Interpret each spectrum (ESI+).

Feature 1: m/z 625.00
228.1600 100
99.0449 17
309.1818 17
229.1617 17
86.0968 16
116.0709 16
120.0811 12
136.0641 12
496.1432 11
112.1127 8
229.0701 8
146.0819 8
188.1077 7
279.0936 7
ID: Reads as inorganic or metal-containing ion. This scan alone may not settle the call. Retention time: 158 s.

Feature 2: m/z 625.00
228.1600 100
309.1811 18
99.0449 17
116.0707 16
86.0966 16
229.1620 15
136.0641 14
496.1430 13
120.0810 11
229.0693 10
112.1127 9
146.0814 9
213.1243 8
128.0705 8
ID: Reads as inorganic or metal-containing ion. This scan alone may not settle the call. Retention time: 159 s.

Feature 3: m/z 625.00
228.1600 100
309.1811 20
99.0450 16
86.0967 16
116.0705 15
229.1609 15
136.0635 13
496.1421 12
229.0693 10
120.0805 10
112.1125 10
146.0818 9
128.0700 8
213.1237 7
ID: Reads as inorganic or metal-containing ion. This scan alone may not settle the call. Retention time: 159 s.

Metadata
Source given for the study: cover crops
Material: root exudate
Method: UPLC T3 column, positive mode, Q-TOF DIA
Setting: hydroponic
Project: CoverCrop RootExudates LCMS/MS DIA
Repository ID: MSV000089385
